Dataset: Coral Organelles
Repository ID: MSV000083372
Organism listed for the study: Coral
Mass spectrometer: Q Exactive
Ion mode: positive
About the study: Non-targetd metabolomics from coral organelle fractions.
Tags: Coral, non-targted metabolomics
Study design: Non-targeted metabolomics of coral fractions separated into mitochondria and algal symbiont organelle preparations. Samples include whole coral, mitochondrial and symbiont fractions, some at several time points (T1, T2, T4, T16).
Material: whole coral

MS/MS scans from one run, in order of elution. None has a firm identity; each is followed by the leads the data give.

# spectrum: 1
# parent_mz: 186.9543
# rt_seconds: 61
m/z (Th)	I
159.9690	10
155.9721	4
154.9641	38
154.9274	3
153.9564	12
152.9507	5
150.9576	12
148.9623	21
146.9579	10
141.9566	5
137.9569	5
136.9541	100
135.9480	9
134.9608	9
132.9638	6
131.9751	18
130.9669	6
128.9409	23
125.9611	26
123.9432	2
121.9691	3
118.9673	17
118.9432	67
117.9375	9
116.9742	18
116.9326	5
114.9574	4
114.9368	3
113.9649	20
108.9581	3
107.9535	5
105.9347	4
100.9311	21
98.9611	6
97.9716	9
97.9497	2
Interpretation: Reads as inorganic or metal-containing ion.

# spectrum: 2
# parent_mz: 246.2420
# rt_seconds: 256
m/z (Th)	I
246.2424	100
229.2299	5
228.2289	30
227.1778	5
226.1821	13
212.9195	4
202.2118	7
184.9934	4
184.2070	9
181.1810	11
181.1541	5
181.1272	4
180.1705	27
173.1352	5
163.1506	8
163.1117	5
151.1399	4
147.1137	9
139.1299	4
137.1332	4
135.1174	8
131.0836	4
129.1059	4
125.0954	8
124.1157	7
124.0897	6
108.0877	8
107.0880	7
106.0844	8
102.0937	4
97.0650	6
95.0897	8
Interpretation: Ion formula C14H32NO2+; adduct and structure open. A better scan would help confirm this.

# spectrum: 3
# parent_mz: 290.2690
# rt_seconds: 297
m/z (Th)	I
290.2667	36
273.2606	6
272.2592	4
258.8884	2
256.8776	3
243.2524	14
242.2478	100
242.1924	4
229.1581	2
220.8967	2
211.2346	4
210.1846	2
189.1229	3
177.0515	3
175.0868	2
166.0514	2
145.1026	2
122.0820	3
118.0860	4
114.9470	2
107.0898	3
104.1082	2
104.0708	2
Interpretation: Ion formula C16H36NO3+; adduct and structure open. A better scan would help confirm this.
Ranked candidates for C16H35NO3 [M+H]+: N,N-bis(2-hydroxyethyl)dodecan-1-amine oxide, CCCCCCCCCCCC[N+]([O-])(CCO)CCO (0.30) | something else (0.70)

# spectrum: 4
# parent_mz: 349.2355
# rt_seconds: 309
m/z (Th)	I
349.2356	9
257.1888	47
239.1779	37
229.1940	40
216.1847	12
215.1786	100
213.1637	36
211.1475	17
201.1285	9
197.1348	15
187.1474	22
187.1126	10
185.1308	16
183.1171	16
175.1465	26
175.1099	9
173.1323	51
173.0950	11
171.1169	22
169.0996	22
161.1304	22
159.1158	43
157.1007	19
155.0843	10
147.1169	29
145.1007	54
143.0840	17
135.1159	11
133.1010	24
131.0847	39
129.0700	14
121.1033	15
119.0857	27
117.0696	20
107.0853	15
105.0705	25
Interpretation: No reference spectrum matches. No confident formula. Fragments with one fitting formula: 173.1323 C13H17+, 147.1169 C11H15+, 145.1007 C11H13+, 119.0857 C9H11+, 105.0705 C8H9+.

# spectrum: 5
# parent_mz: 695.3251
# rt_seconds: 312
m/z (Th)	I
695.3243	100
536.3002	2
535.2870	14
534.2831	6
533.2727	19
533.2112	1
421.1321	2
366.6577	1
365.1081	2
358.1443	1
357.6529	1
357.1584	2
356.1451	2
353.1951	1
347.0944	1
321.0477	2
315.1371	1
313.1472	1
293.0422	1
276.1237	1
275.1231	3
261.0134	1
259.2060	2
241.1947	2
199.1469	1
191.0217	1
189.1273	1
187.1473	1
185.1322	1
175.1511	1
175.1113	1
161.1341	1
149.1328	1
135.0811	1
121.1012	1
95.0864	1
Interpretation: Best ion formula, uncertain: C33H52NaO14+. A better scan would help confirm this.

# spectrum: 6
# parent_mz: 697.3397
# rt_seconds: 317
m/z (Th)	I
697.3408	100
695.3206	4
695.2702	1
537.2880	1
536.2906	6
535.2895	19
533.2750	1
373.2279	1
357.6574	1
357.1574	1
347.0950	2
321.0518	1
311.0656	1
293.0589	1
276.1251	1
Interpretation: Ion C33H54NaO14+, likely [M+Na]+ of C33H54O14; structure open. A better scan would help confirm this.

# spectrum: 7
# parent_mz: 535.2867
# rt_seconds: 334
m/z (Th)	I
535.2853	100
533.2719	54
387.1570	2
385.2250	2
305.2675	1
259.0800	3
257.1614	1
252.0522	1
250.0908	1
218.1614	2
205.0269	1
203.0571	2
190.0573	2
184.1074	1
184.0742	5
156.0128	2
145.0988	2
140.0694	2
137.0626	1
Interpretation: Best ion formula, uncertain: C27H44NaO9+. A better scan would help confirm this.

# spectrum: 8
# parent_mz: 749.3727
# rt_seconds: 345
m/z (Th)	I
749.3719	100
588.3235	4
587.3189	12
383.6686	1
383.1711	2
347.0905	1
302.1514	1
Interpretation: Peaks explained: 587.3189 C31H48NaO9+, 383.1711 C19H27O8+. Best ion formula, uncertain: C37H58NaO14+.
